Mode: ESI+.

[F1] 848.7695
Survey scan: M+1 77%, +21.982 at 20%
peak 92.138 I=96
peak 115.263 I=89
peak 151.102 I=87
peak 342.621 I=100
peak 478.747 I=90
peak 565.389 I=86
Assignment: The ion is C53H102NO6+. This scan alone may not settle the call. Some main peaks are unassigned, so the spectrum may be mixed. Retention 24.2 min. Collision energy 30.

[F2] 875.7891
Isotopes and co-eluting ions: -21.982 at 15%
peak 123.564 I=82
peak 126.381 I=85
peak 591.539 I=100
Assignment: Best ion formula, uncertain: C55H104NO6+. The selected precursor is its M+1 isotope peak. Retention 25.2 min. Collision energy 30.

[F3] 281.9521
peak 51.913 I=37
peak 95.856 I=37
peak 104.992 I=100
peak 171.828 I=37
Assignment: Reads as inorganic or metal-containing ion. Estimated probability 0.65. The spectrum may be mixed. Retention 25.5 min. Collision energy 30.

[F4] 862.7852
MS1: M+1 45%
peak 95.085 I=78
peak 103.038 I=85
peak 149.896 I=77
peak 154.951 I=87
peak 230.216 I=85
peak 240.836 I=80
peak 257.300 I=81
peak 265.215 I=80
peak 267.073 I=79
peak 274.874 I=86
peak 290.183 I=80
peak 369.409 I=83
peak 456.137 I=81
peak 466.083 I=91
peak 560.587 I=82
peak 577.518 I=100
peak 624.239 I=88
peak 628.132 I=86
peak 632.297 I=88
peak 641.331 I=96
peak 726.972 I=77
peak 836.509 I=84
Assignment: Best ion formula, uncertain: C54H104NO6+. Some main peaks are unassigned, so the spectrum may be mixed. Retention 25.8 min. Collision energy 30.

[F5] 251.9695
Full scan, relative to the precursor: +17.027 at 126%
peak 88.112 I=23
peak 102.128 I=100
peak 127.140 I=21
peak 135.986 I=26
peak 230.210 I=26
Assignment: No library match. No confident formula. Retention 25.9 min. Collision energy 30.

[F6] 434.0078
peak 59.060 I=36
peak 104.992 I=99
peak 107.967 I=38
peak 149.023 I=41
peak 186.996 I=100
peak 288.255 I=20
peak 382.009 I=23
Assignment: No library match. Ranked ion formulas (unconfirmed): C12H14N5O7P2S+ (91% of fragment height). By mass alone: 59.060 C2H7N2+. The spectrum may be mixed. Retention 26.4 min. Collision energy 30.

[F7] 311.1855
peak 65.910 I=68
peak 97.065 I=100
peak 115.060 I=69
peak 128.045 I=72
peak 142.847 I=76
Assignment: Best ion formula, uncertain: C17H27O5+. This scan alone may not settle the call. The spectrum may be mixed. Retention 26.9 min. Collision energy 30.

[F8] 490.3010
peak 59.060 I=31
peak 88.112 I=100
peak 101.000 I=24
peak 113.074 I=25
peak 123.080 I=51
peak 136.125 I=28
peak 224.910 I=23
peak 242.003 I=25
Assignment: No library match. No confident formula. By mass alone: 123.080 C8H11O+, 88.112 C5H14N+, 59.060 C2H7N2+. The spectrum may be mixed. Retention 27.2 min. Collision energy 30.

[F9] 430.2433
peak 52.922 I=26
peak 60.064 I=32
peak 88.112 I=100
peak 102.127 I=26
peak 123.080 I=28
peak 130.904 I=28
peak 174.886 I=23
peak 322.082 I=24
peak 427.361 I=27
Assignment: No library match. No confident formula. By mass alone: 123.080 C8H11O+, 102.127 C6H16N+, 88.112 C5H14N+. The spectrum may be mixed. Retention 27.3 min. Collision energy 30.

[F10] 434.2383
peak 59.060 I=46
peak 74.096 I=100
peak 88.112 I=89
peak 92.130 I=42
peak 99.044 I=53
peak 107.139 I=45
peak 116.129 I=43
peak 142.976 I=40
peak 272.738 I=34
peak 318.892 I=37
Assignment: Best ion formula, uncertain: C20H36NO9+. This scan alone may not settle the call. Some main peaks are unassigned, so the spectrum may be mixed. The spectrum may be mixed. Retention 27.6 min. Collision energy 30.

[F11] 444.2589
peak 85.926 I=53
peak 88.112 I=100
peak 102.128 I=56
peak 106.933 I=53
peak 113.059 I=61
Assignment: Best ion formula, uncertain: C22H38NO8+. Estimated probability 0.54. The spectrum may be mixed. Retention 27.7 min. Collision energy 30.
Peaks:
88.112 C5H14N+
102.128 C6H16N+
113.059 C6H9O2+

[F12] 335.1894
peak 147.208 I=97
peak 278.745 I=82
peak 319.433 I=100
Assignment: Best ion formula, uncertain: C15H28NO7+. The selected precursor is its M+1 isotope peak. The spectrum may be mixed. Retention 27.9 min. Collision energy 30.

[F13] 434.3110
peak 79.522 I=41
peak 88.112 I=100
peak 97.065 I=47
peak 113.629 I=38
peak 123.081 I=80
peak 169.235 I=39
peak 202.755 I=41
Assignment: Best ion formula, uncertain: C22H44NO7+. This ion alone may not settle the call. Estimated probability 0.79. The spectrum may be mixed. Retention 28.0 min. Collision energy 30.
Peaks:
88.112 C5H14N+
97.065 C6H9O+
123.081 C8H11O+

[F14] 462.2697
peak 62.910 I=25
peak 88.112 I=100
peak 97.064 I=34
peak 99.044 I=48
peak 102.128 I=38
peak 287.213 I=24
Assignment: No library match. No confident formula. By mass alone: 102.128 C6H16N+, 99.044 C5H7O2+, 97.064 C6H9O+, 88.112 C5H14N+. The spectrum may be mixed. Retention 28.1 min. Collision energy 30.

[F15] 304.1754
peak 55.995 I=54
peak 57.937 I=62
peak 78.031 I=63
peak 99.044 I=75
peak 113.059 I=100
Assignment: Best ion formula, uncertain: C14H26NO6+. Class: Carboxylic acids and derivatives. Estimated probability 0.73. The spectrum may be mixed. Retention 28.2 min. Collision energy 30.
Structure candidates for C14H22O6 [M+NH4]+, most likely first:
0.48 C=C(C)C(=O)OCCOCCOCCOC(=O)C(=C)C
0.52 none of these
Peaks:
99.044 C5H7O2+
113.059 C6H9O2+ loss of C8H17NO4

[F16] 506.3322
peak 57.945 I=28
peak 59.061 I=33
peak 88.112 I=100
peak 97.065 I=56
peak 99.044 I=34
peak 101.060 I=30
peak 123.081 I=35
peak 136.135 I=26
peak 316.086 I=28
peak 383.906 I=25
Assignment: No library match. Ranked ion formulas (unconfirmed): C25H48NO9+ (57% of fragment height). Assuming C25H48NO9+: main product ions: 123.081 C8H11O+, 101.060 C5H9O2+, 99.044 C5H7O2+, 97.065 C6H9O+. The spectrum may be mixed. Retention 29.5 min. Collision energy 30.

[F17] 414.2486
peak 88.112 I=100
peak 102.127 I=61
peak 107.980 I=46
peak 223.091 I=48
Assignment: Best ion formula, uncertain: C21H36NO7+. This ion alone may not settle the call. Estimated probability 0.75. The spectrum may be mixed. Retention 29.9 min. Collision energy 30.
Peaks:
88.112 C5H14N+
102.127 C6H16N+

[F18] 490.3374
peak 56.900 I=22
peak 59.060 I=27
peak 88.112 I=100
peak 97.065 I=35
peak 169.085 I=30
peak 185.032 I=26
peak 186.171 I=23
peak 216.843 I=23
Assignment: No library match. No confident formula. By mass alone: 97.065 C6H9O+, 88.112 C5H14N+, 59.060 C2H7N2+. The spectrum may be mixed. Retention 29.9 min. Collision energy 30.

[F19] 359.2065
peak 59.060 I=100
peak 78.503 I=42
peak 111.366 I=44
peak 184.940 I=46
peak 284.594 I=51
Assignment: Best ion formula, uncertain: C18H31O7+. This ion alone may not settle the call. Some main peaks are unassigned, so the spectrum may be mixed. The spectrum may be mixed. Retention 29.9 min. Collision energy 30.

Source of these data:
Organism or sample type: Caenorhabditis elegans
Acquired on: Thermo Orbitrap ID-X Tribrid
Method: positive mode lipidomics, C18
Time: day 1 adult
Material: whole worms (day 1 adults)
Medium: NGM plates with OP50, 51 mM NaCl
Genotype: wild type
Sample: sample source: C.Elegans tissue
Title: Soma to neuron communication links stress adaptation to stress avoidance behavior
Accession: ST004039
